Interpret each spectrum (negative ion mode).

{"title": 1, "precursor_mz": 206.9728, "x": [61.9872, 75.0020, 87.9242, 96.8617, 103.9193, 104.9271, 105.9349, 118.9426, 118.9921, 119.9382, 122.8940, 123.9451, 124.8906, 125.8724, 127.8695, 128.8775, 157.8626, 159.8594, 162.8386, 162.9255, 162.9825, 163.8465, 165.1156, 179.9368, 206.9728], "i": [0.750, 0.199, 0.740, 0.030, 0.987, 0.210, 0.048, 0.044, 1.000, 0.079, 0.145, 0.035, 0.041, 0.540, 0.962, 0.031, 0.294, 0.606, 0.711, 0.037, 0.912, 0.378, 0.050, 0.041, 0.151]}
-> Reads as inorganic or metal-containing ion. Retention 1.5 min. Energy setting: 30.

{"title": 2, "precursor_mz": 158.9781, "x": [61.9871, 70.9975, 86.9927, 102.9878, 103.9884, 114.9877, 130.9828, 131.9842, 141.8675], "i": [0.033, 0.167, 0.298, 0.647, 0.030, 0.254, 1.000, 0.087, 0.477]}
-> Probably not a sample metabolite as such: magnesium adduct ion, MgC3H3O6-. A better scan would help confirm this. Retention 1.5 min. Energy setting: 30.

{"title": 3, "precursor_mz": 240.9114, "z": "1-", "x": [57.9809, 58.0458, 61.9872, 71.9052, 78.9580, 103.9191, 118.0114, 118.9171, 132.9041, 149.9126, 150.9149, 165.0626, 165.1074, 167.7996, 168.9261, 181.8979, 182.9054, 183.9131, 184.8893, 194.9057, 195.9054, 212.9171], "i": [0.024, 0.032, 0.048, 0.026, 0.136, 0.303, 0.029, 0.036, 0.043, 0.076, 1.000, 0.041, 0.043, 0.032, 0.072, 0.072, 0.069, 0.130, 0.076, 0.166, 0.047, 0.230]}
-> Reads as inorganic or metal-containing ion. Retention 1.5 min. Energy setting: 30.

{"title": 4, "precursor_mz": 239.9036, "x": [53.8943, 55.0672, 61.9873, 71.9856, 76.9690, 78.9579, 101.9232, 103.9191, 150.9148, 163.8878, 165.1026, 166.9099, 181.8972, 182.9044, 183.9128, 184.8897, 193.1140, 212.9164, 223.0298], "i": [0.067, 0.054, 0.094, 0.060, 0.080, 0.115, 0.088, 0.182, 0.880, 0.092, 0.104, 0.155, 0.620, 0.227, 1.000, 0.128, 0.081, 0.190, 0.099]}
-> Reads as inorganic or metal-containing ion. Retention 1.5 min. Energy setting: 30.

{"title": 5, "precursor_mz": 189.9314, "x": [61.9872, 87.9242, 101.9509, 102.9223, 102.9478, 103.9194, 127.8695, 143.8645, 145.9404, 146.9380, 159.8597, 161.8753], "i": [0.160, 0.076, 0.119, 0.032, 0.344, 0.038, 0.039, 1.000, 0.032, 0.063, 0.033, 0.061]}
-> Reads as inorganic or metal-containing ion. The spectrum may be mixed. Retention 1.5 min. Energy setting: 30.

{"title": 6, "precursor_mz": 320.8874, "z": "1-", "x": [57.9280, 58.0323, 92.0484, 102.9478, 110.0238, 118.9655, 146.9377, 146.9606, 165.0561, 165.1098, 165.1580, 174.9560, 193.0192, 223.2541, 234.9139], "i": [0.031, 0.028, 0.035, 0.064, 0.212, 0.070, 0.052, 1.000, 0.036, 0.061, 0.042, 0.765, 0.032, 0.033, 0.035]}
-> Reads as inorganic or metal-containing ion. Retention 1.5 min. Energy setting: 30.

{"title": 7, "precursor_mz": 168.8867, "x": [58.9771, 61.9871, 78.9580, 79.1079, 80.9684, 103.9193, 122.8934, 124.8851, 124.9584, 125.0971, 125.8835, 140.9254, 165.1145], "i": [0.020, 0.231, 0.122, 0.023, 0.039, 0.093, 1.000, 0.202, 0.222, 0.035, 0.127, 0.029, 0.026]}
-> Reads as inorganic or metal-containing ion. Retention 1.5 min. Energy setting: 30.

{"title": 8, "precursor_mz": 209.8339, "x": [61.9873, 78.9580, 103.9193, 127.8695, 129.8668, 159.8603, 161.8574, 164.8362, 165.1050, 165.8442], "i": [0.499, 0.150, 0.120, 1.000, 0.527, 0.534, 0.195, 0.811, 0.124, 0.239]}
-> Reads as inorganic or metal-containing ion. Retention 1.5 min. Energy setting: 30.

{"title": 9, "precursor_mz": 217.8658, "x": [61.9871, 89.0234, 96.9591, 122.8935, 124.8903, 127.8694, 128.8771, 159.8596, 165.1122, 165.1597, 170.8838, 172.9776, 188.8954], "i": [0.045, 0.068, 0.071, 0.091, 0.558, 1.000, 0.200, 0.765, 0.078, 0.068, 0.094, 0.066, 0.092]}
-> Reads as inorganic or metal-containing ion. Retention 1.5 min. Energy setting: 30.

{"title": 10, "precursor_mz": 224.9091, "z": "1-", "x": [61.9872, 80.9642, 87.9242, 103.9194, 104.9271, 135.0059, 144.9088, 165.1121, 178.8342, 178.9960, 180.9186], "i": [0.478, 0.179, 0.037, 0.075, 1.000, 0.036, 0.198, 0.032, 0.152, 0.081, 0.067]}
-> Reads as inorganic or metal-containing ion. The spectrum may be mixed. Retention 1.6 min. Energy setting: 30.

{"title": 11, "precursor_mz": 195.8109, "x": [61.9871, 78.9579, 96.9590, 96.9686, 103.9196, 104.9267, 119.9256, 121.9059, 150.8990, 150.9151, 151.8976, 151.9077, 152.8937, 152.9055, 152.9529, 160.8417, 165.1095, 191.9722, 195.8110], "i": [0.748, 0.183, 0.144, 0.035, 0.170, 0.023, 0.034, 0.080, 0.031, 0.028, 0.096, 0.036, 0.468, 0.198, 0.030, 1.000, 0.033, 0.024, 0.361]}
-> Reads as inorganic or metal-containing ion. The spectrum may be mixed. Retention 1.6 min. Energy setting: 30.

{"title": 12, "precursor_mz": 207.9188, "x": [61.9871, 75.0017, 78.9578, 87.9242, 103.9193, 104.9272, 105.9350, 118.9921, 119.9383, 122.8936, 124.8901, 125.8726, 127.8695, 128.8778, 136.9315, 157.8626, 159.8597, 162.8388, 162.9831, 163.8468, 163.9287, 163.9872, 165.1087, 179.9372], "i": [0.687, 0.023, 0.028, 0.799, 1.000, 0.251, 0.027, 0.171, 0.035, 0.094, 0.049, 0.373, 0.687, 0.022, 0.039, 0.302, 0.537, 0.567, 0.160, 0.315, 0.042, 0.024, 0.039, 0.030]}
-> Reads as inorganic or metal-containing ion. The spectrum may be mixed. Retention 1.6 min. Energy setting: 30.

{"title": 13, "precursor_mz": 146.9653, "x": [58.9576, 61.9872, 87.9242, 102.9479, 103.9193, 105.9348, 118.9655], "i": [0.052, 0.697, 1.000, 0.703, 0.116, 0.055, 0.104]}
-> Reads as inorganic or metal-containing ion. The spectrum may be mixed. Retention 1.6 min. Energy setting: 30.

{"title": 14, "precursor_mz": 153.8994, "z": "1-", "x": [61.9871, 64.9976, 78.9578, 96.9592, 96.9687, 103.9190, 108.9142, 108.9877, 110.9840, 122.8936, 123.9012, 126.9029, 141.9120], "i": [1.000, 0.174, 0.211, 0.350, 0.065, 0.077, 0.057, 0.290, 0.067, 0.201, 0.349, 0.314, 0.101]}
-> Reads as inorganic or metal-containing ion. Retention 1.6 min. Energy setting: 30.

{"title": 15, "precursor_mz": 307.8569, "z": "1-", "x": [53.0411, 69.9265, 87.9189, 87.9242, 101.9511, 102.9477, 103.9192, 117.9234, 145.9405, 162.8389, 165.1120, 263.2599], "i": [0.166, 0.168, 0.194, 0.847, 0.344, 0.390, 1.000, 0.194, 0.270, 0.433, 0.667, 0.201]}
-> Reads as inorganic or metal-containing ion. Retention 1.6 min. Energy setting: 30.

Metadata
Mass spectrometer: Thermo Q Exactive Orbitrap
Method: negative mode, reversed phase
Run type: pooled QC
Run details: chromatography: Reversed phase; Acquity UPLC HSS T3 (150 x 2.1mm,1.8um); material: Cultured cells
Title: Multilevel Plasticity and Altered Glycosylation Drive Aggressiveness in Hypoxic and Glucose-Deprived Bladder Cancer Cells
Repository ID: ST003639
